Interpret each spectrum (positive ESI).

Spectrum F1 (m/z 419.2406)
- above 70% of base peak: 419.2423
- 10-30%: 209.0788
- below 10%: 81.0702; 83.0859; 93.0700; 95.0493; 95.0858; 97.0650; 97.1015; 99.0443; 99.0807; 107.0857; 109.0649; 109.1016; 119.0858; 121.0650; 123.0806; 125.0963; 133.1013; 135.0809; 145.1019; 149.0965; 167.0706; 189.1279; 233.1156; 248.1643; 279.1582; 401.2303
Ion C22H36NaO6+, likely [M+Na]+ of C22H36O6; structure open. tR 4.6 min.
Peak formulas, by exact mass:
- 81.0702: C6H9+
- 83.0859: C6H11+
- 93.0700: C7H9+
- 95.0493: C6H7O+
- 95.0858: C7H11+
- 97.0650: C6H9O+
- 97.1015: C7H13+
- 99.0443: C5H7O2+
- 99.0807: C6H11O+
- 107.0857: C8H11+
- 109.0649: C7H9O+
- 109.1016: C8H13+
- 119.0858: C9H11+
- 121.0650: C8H9O+
- 123.0806: C8H11O+
- 135.0809: C9H11O+
- 145.1019: C11H13+
- 149.0965: C10H13O+
- 167.0706: C9H11O3+
- 189.1279: C13H17O+
- 209.0788: C9H14NaO4+
- 233.1156: C12H18NaO3+
- 401.2303: C22H34NaO5+ (H2O lost)
- 419.2423: C22H36NaO6+ (precursor)

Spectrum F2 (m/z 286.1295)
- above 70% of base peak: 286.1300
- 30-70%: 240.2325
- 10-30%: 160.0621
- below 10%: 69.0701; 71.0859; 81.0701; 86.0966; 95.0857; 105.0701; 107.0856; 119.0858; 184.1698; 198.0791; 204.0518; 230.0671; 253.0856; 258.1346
Small ions: 160.0621 C7H6N5+, 119.0858 C9H11+, 95.0857 C7H11+, 86.0966 C5H12N+, 81.0701 C6H9+, 71.0859 C5H11+. tR 4.6 min.

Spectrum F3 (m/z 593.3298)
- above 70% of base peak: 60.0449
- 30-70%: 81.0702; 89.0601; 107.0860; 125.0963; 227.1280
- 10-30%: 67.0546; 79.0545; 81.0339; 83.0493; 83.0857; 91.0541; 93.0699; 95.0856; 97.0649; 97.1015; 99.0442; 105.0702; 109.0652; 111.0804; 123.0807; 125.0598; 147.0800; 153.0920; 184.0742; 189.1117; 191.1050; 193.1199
Small ions: 125.0598 C7H9O2+, 123.0807 C8H11O+, 111.0804 C7H11O+, 109.0652 C7H9O+, 107.0860 C8H11+, 105.0702 C8H9+, 99.0442 C5H7O2+, 97.1015 C7H13+, 97.0649 C6H9O+, 95.0856 C7H11+, 93.0699 C7H9+, 91.0541 C7H7+, 89.0601 C4H9O2+, 83.0857 C6H11+, 83.0493 C5H7O+, 81.0702 C6H9+, 81.0339 C5H5O+, 79.0545 C6H7+, 67.0546 C5H7+, 60.0449 C2H6NO+. Often a marker: 91.0541 (benzyl or tropylium), 89.0601 (polyethylene glycol unit); isomers are possible. tR 4.6 min.

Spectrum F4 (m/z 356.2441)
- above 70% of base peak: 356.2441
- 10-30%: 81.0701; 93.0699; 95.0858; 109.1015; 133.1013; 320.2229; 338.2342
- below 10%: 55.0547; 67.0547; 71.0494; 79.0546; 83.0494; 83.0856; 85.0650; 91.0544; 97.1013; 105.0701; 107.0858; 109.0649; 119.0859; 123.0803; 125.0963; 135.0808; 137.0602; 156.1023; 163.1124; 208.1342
Tentative composition C19H34NO5+. tR 4.6 min.
Peak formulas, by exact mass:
- 55.0547: C4H7+
- 67.0547: C5H7+
- 71.0494: C4H7O+
- 79.0546: C6H7+
- 81.0701: C6H9+
- 83.0494: C5H7O+
- 83.0856: C6H11+
- 85.0650: C5H9O+
- 91.0544: C7H7+
- 93.0699: C7H9+
- 95.0858: C7H11+
- 97.1013: C7H13+
- 105.0701: C8H9+
- 107.0858: C8H11+
- 109.0649: C7H9O+
- 109.1015: C8H13+
- 119.0859: C9H11+
- 123.0803: C8H11O+
- 135.0808: C9H11O+
- 137.0602: C8H9O2+
- 156.1023: C8H14NO2+
- 163.1124: C11H15O+
- 208.1342: C12H18NO2+
- 320.2229: C19H30NO3+ (2 H2O lost)
- 338.2342: C19H32NO4+ (H2O lost)
- 356.2441: C19H34NO5+ (precursor)

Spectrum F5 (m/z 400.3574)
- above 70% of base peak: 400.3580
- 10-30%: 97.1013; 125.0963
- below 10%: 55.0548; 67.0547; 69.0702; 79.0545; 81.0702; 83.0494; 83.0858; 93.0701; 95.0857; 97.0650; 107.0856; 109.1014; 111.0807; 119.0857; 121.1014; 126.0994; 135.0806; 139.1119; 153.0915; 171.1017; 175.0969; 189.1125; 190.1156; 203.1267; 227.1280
Small ions: 171.1017 C9H15O3+, 153.0915 C9H13O2+, 139.1119 C9H15O+, 135.0806 C9H11O+, 119.0857 C9H11+, 111.0807 C7H11O+, 109.1014 C8H13+, 107.0856 C8H11+, 97.1013 C7H13+, 97.0650 C6H9O+, 95.0857 C7H11+, 93.0701 C7H9+, 83.0858 C6H11+, 83.0494 C5H7O+, 81.0702 C6H9+, 79.0545 C6H7+, 69.0702 C5H9+, 67.0547 C5H7+, 55.0548 C4H7+. tR 4.6 min.

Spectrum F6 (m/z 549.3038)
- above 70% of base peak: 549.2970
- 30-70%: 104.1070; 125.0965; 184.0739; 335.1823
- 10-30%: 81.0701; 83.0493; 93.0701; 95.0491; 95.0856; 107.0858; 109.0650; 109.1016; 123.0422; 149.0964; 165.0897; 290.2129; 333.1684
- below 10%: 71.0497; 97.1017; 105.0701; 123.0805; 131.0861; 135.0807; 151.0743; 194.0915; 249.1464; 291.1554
Small ions: 149.0964 C10H13O+, 135.0807 C9H11O+, 131.0861 C10H11+, 123.0805 C8H11O+, 109.1016 C8H13+, 109.0650 C7H9O+, 107.0858 C8H11+, 105.0701 C8H9+, 104.1070 C5H14NO+, 97.1017 C7H13+, 95.0856 C7H11+, 95.0491 C6H7O+, 93.0701 C7H9+, 83.0493 C5H7O+, 81.0701 C6H9+, 71.0497 C4H7O+. Often a marker: 104.1070 (choline); isomers are possible. tR 4.6 min.

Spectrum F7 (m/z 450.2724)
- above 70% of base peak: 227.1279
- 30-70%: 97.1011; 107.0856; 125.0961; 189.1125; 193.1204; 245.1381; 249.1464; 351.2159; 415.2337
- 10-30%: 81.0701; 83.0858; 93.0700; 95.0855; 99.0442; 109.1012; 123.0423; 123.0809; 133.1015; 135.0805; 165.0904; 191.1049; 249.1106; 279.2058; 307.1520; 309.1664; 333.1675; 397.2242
Small ions: 135.0805 C9H11O+, 123.0809 C8H11O+, 109.1012 C8H13+, 107.0856 C8H11+, 99.0442 C5H7O2+, 97.1011 C7H13+, 95.0855 C7H11+, 93.0700 C7H9+, 83.0858 C6H11+, 81.0701 C6H9+. tR 4.6 min.

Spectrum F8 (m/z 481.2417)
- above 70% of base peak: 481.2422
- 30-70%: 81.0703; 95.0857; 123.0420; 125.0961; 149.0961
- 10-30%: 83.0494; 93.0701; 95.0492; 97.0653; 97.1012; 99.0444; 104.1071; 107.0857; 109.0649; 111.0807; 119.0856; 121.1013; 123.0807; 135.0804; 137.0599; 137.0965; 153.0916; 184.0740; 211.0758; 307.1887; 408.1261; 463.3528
Small ions: 153.0916 C9H13O2+, 149.0961 C10H13O+, 137.0965 C9H13O+, 135.0804 C9H11O+, 123.0807 C8H11O+, 119.0856 C9H11+, 111.0807 C7H11O+, 109.0649 C7H9O+, 107.0857 C8H11+, 104.1071 C5H14NO+, 99.0444 C5H7O2+, 97.1012 C7H13+, 97.0653 C6H9O+, 95.0857 C7H11+, 95.0492 C6H7O+, 93.0701 C7H9+, 83.0494 C5H7O+, 81.0703 C6H9+. Often a marker: 104.1071 (choline); isomers are possible. tR 4.6 min.

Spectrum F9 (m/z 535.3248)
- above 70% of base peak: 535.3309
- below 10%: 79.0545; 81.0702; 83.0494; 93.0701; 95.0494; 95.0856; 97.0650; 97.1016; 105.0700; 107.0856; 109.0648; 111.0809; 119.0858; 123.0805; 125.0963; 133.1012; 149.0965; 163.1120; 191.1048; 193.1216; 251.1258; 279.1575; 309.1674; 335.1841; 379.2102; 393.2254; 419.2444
Small ions: 163.1120 C11H15O+, 149.0965 C10H13O+, 123.0805 C8H11O+, 119.0858 C9H11+, 111.0809 C7H11O+, 109.0648 C7H9O+, 107.0856 C8H11+, 105.0700 C8H9+, 97.1016 C7H13+, 97.0650 C6H9O+, 95.0856 C7H11+, 95.0494 C6H7O+, 93.0701 C7H9+, 83.0494 C5H7O+, 81.0702 C6H9+, 79.0545 C6H7+. Ranked ion formulas (unconfirmed): C28H48NaO8+ (100% of fragment height). tR 4.6 min.

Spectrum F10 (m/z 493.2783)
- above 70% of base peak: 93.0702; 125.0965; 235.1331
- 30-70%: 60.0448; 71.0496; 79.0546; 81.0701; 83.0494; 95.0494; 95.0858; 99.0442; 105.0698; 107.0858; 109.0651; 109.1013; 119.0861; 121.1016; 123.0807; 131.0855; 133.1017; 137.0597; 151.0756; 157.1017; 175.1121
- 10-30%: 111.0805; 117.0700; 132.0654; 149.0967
Small ions: 157.1017 C12H13+, 149.0967 C10H13O+, 132.0654 C5H10NO3+, 131.0855 C10H11+, 123.0807 C8H11O+, 119.0861 C9H11+, 117.0700 C9H9+, 111.0805 C7H11O+, 109.1013 C8H13+, 109.0651 C7H9O+, 107.0858 C8H11+, 105.0698 C8H9+, 99.0442 C5H7O2+, 95.0858 C7H11+, 95.0494 C6H7O+, 93.0702 C7H9+, 83.0494 C5H7O+, 81.0701 C6H9+, 79.0546 C6H7+, 71.0496 C4H7O+, 60.0448 C2H6NO+. tR 4.6 min.

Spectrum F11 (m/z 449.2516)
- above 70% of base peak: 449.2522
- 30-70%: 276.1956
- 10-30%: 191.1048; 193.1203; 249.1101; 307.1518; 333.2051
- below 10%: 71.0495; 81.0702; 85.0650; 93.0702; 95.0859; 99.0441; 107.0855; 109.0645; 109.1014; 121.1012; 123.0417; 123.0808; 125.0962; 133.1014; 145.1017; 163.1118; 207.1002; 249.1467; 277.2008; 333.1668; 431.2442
Tentative composition C23H38NaO7+. This scan alone may not settle the call. tR 4.6 min.
Peak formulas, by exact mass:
- 71.0495: C4H7O+
- 81.0702: C6H9+
- 85.0650: C5H9O+
- 93.0702: C7H9+
- 95.0859: C7H11+
- 99.0441: C5H7O2+
- 107.0855: C8H11+
- 109.0645: C7H9O+
- 109.1014: C8H13+
- 123.0417: C5H8NaO2+
- 123.0808: C8H11O+
- 145.1017: C11H13+
- 163.1118: C11H15O+
- 191.1048: C10H16NaO2+
- 193.1203: C10H18NaO2+
- 207.1002: C10H16NaO3+
- 249.1101: C12H18NaO4+
- 249.1467: C13H22NaO3+
- 307.1518: C15H24NaO5+
- 333.1668: C17H26NaO5+
- 449.2522: C23H38NaO7+ (precursor)

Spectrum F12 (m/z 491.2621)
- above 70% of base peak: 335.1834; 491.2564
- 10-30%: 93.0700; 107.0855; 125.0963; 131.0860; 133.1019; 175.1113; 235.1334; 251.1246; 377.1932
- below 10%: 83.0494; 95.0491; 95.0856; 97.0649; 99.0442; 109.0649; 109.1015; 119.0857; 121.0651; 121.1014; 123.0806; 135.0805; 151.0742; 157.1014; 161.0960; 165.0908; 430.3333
Small ions: 157.1014 C12H13+, 135.0805 C9H11O+, 131.0860 C10H11+, 123.0806 C8H11O+, 121.0651 C8H9O+, 119.0857 C9H11+, 109.1015 C8H13+, 109.0649 C7H9O+, 107.0855 C8H11+, 99.0442 C5H7O2+, 97.0649 C6H9O+, 95.0856 C7H11+, 95.0491 C6H7O+, 93.0700 C7H9+, 83.0494 C5H7O+. Ranked ion formulas (unconfirmed): C25H40NaO8+ (92% of fragment height). tR 4.6 min.

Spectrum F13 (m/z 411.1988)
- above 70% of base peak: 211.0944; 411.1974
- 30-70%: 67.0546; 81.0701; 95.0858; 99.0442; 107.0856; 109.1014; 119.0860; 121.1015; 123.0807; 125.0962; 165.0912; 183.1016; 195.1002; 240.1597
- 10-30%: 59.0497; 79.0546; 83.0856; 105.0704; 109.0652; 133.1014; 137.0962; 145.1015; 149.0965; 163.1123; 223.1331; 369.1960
Tentative composition C19H32NaO8+. The call may need more than this one scan. tR 4.6 min.
Peak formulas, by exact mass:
- 59.0497: C3H7O+
- 67.0546: C5H7+
- 79.0546: C6H7+
- 81.0701: C6H9+
- 83.0856: C6H11+
- 95.0858: C7H11+
- 99.0442: C5H7O2+
- 105.0704: C8H9+
- 107.0856: C8H11+
- 109.0652: C7H9O+
- 109.1014: C8H13+
- 119.0860: C9H11+
- 123.0807: C8H11O+
- 137.0962: C9H13O+
- 145.1015: C11H13+
- 149.0965: C10H13O+
- 163.1123: C11H15O+
- 165.0912: C10H13O2+
- 183.1016: C10H15O3+
- 195.1002: C9H16NaO3+
- 211.0944: C9H16NaO4+
- 223.1331: C13H19O3+
- 411.1974: C19H32NaO8+ (precursor)

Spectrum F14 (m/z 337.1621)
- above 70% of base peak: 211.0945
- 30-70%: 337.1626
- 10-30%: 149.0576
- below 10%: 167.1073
Ion C16H26NaO6+, likely [M+Na]+ of C16H26O6; structure open. tR 4.7 min.
Peak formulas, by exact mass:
- 149.0576: C7H10NaO2+
- 167.1073: C10H15O2+
- 211.0945: C9H16NaO4+
- 337.1626: C16H26NaO6+ (precursor)

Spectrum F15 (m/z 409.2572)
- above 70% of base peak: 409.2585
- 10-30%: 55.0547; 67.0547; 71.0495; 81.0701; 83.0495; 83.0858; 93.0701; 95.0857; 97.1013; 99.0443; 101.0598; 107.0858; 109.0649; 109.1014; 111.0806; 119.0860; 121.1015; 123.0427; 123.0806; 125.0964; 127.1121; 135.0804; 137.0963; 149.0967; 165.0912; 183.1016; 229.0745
Tentative composition C23H37O6+. The call may need more than this one scan. tR 4.7 min.
Peak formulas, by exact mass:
- 55.0547: C4H7+
- 67.0547: C5H7+
- 71.0495: C4H7O+
- 81.0701: C6H9+
- 83.0495: C5H7O+
- 83.0858: C6H11+
- 93.0701: C7H9+
- 95.0857: C7H11+
- 97.1013: C7H13+
- 99.0443: C5H7O2+
- 101.0598: C5H9O2+
- 107.0858: C8H11+
- 109.0649: C7H9O+
- 109.1014: C8H13+
- 111.0806: C7H11O+
- 119.0860: C9H11+
- 123.0806: C8H11O+
- 127.1121: C8H15O+
- 135.0804: C9H11O+
- 137.0963: C9H13O+
- 149.0967: C10H13O+
- 165.0912: C10H13O2+
- 183.1016: C10H15O3+
- 409.2585: C23H37O6+ (precursor)

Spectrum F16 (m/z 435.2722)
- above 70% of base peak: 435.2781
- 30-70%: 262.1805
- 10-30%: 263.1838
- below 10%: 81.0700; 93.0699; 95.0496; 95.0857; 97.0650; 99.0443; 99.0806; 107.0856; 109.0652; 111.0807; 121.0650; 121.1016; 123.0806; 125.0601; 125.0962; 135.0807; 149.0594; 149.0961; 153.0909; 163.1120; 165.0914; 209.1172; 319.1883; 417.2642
Small ions: 163.1120 C11H15O+, 149.0961 C10H13O+, 135.0807 C9H11O+, 123.0806 C8H11O+, 111.0807 C7H11O+, 109.0652 C7H9O+, 107.0856 C8H11+, 99.0443 C5H7O2+, 97.0650 C6H9O+, 95.0857 C7H11+, 93.0699 C7H9+. tR 4.7 min.

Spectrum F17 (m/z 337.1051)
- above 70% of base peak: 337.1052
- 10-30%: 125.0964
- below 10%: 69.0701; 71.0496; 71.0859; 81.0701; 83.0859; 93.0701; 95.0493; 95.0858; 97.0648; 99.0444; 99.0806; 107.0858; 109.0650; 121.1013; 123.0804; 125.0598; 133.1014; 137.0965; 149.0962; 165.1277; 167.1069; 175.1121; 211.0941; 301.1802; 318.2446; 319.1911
Tentative composition C18H18NaO5+. This scan alone may not settle the call. tR 4.7 min.
Peak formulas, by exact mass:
- 69.0701: C5H9+
- 71.0496: C4H7O+
- 71.0859: C5H11+
- 81.0701: C6H9+
- 83.0859: C6H11+
- 93.0701: C7H9+
- 95.0493: C6H7O+
- 95.0858: C7H11+
- 97.0648: C6H9O+
- 99.0444: C5H7O2+
- 99.0806: C6H11O+
- 107.0858: C8H11+
- 109.0650: C7H9O+
- 123.0804: C8H11O+
- 125.0598: C7H9O2+
- 137.0965: C9H13O+
- 149.0962: C10H13O+
- 167.1069: C10H15O2+
- 175.1121: C12H15O+
- 337.1052: C18H18NaO5+ (precursor)

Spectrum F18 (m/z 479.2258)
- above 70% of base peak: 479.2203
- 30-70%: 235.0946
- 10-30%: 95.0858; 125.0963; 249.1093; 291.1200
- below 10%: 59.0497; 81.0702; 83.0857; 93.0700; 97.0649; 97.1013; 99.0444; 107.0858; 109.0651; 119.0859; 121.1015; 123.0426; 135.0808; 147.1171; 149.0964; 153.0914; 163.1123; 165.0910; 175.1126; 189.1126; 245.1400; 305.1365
Small ions: 163.1123 C11H15O+, 149.0964 C10H13O+, 147.1171 C11H15+, 135.0808 C9H11O+, 119.0859 C9H11+, 109.0651 C7H9O+, 107.0858 C8H11+, 99.0444 C5H7O2+, 97.1013 C7H13+, 97.0649 C6H9O+, 95.0858 C7H11+, 93.0700 C7H9+, 83.0857 C6H11+, 81.0702 C6H9+, 59.0497 C3H7O+. tR 4.7 min.

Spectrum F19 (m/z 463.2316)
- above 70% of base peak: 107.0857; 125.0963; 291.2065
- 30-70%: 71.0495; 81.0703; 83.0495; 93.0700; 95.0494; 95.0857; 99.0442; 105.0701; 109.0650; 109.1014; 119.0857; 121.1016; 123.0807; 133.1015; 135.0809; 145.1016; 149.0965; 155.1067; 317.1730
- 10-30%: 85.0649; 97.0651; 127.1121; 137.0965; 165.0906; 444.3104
Neutral losses: C6H10O4 to 317.1730. Small ions: 155.1067 C9H15O2+, 149.0965 C10H13O+, 145.1016 C11H13+, 137.0965 C9H13O+, 135.0809 C9H11O+, 127.1121 C8H15O+, 123.0807 C8H11O+, 119.0857 C9H11+, 109.1014 C8H13+, 109.0650 C7H9O+, 107.0857 C8H11+, 105.0701 C8H9+, 99.0442 C5H7O2+, 97.0651 C6H9O+, 95.0857 C7H11+, 95.0494 C6H7O+, 93.0700 C7H9+, 85.0649 C5H9O+, 83.0495 C5H7O+, 81.0703 C6H9+, 71.0495 C4H7O+. tR 4.7 min.

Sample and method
Species: Homo sapiens
Instrument: Q Exactive
Preparation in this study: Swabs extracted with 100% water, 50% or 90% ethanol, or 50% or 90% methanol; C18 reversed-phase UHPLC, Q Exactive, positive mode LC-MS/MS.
Sample: method: C18 RP-UHPLC Q Exactive positive; extract: 90% methanol; material: feces; swab type: S3
Data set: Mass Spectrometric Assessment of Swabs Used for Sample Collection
